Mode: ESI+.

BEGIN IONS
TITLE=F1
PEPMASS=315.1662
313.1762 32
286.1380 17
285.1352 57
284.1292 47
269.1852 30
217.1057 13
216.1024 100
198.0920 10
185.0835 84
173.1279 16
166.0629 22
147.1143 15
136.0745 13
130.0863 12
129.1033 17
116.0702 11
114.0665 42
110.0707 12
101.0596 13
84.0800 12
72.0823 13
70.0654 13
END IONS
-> Low-mass fragments fit 129.1033 C6H13N2O+, 116.0702 C5H10NO2+, 110.0707 C5H8N3+, 84.0800 C5H10N+, 70.0654 C4H8N+. RT = 172 s

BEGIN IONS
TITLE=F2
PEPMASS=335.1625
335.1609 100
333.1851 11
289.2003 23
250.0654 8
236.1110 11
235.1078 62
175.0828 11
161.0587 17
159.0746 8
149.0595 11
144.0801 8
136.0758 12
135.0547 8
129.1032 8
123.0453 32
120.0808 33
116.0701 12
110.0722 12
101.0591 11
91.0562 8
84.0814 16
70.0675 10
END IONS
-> Low-mass fragments fit 144.0801 C10H10N+, 129.1032 C6H13N2O+, 120.0808 C8H10N+, 116.0701 C5H10NO2+, 84.0814 C5H10N+. RT = 192 s

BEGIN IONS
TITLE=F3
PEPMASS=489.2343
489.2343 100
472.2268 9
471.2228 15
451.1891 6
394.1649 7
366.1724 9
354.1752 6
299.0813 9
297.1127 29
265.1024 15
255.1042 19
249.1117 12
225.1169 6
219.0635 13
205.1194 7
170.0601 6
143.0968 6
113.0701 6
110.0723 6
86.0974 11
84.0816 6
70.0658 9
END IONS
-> Losses from the precursor: H2O to 471.2228. Low-mass fragments fit 86.0974 C5H12N+, 84.0816 C5H10N+, 70.0658 C4H8N+. RT = 209 s

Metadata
Organism: Mus musculus
Acquired on: maXis
Preparation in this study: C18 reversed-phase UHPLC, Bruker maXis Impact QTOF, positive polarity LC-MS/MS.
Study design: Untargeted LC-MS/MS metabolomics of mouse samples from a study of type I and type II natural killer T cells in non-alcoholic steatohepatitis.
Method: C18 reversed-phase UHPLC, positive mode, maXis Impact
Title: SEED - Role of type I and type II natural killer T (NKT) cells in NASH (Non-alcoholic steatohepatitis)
